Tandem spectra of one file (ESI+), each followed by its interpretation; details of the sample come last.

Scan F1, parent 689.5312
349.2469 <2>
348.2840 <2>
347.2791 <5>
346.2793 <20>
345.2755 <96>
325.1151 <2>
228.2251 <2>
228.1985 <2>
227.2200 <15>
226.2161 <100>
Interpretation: Best ion formula, uncertain: C36H73N4O8+. Class: Carboxylic acids and derivatives. Confidence 0.86. Retention 4.5 min.
Assigned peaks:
- 226.2161 = C14H28NO+
Structure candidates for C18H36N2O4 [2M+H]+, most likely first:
- 30% CCCCCCCCCCCC(=O)NCCN(CCO)CC(=O)O
- 70% something else

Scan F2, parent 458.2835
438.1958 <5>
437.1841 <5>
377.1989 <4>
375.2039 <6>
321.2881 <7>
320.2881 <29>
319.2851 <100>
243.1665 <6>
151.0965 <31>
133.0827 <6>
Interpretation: Ion C20H44NO8S+, likely [M+NH4]+ of C20H40O8S; structure open. Confidence 0.87. Retention 6.1 min.
Assigned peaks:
- 377.1989 = C18H33O6S+ loss of C2H11NO2
- 319.2851 = C18H39O4+
- 151.0965 = C6H15O4+
Structure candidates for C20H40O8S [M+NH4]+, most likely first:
- 19% CCCCCCCCCCCCOCCOCCOCCOS(=O)(=O)OC(C)=O (in silico)
- 81% something else

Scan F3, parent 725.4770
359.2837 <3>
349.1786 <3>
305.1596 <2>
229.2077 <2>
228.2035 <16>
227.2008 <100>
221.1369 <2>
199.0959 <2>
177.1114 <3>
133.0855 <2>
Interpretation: Best ion formula, uncertain: C36H69O14+. Confidence 0.65. Retention 6.2 min.
Structure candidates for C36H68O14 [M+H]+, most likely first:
- 13% CCCCCCCCCCCC(=O)OCCOCCOCCOCCOCCOCCOCCOCCOCCOC(=O)CCCCC(=O)O
- 87% something else

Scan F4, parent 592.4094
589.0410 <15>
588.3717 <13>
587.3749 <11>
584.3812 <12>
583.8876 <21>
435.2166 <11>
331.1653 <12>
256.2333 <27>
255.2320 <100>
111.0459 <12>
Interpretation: Best ion formula, uncertain: C30H58NO10+. This spectrum alone may not be enough to confirm it. Confidence 0.52. Retention 6.7 min.
Assigned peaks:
- 435.2166 = C20H35O10+
- 255.2320 = C16H31O2+

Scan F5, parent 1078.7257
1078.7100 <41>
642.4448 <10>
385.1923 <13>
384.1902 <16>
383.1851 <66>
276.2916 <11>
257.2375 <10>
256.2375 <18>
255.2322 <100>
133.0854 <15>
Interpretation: Ion C56H104NO18+, likely [2M+NH4]+ of C28H50O9; structure open. Class: Fatty Acyls. This ion alone may not settle the call. Confidence 0.85. Retention 6.7 min.
Assigned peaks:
- 1078.7100 = C56H104NO18+ (precursor)
- 642.4448 = C31H64NO12+
- 255.2322 = C16H31O2+

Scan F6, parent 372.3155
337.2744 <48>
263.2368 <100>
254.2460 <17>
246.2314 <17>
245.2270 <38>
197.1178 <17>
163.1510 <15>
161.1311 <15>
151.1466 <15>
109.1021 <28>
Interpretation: Tentatively the lipid MG 18:2 (C21H38O4, [M+NH4]+). Confidence 0.56. Retention 6.9 min.
Assigned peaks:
- 337.2744 = C21H37O3+ loss of H2O + NH3
- 263.2368 = C18H31O+
- 254.2460 = C16H32NO+
- 245.2270 = C18H29+
- 197.1178 = C11H17O3+
- 161.1311 = C12H17+
- 151.1466 = C11H19+
- 109.1021 = C8H13+

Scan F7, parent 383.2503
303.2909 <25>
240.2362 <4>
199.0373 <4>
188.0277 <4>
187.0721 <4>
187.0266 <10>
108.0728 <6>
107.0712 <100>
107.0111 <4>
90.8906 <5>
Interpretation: [M+H]+ of C18H38O6S; probably 2-(2-tetradecoxyethoxy)ethyl hydrogen sulfate, CCCCCCCCCCCCCCOCCOCCOS(=O)(=O)O or a near isomer. Class: Organic sulfuric acids and derivatives. Confidence 0.73. Retention 7.0 min.
Assigned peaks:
- 303.2909 = C18H39O3+ loss of SO3
- 187.0266 = C4H11O6S+
- 107.0712 = C4H11O3+
Structure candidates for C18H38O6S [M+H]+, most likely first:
- 73% 2-(2-tetradecoxyethoxy)ethyl hydrogen sulfate, CCCCCCCCCCCCCCOCCOCCOS(=O)(=O)O
- 27% something else

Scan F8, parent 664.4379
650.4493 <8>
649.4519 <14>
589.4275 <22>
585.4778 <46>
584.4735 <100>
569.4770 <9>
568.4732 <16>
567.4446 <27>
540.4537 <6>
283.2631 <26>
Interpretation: Best ion formula, uncertain: C30H66NO12S+. Retention 7.5 min.

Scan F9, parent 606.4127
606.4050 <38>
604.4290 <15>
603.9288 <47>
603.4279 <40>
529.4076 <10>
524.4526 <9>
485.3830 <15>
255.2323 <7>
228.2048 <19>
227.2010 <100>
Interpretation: Best ion formula, uncertain: C33H61KNO6+. This ion alone may not settle the call. Retention 8.7 min.

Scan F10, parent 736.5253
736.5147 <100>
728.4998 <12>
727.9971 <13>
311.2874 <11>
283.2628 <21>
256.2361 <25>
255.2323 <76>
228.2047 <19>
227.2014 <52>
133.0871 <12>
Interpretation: Tentatively the lipid HexCer 34:2;O3 (C40H75NO9, [M+Na]+). This ion alone may not settle the call. Confidence 0.62. Retention 8.7 min.
Assigned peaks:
- 283.2628 = C18H35O2+
- 255.2323 = C16H31O2+

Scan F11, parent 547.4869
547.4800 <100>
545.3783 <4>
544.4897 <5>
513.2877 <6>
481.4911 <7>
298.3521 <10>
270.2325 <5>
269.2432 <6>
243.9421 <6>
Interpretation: Best ion formula, uncertain: C32H68O4P+. Retention 9.0 min.

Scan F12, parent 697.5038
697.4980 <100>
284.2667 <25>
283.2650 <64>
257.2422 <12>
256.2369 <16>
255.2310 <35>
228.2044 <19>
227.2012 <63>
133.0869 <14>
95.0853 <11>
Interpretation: Best ion formula, uncertain: C42H70N2O4P+. This ion alone may not settle the call. Retention 9.6 min.

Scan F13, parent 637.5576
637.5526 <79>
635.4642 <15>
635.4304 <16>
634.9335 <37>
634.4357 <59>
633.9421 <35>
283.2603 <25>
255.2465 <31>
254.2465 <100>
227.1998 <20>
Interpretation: Best ion formula, uncertain: C39H74NO5+. The selected precursor is its M+1 isotope peak. Retention 9.7 min.

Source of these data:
Source: Homo sapiens
Mass spectrometer: maXis
Study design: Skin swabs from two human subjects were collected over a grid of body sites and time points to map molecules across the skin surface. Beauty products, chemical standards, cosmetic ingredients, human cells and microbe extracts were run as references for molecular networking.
Material: skin swab
Title: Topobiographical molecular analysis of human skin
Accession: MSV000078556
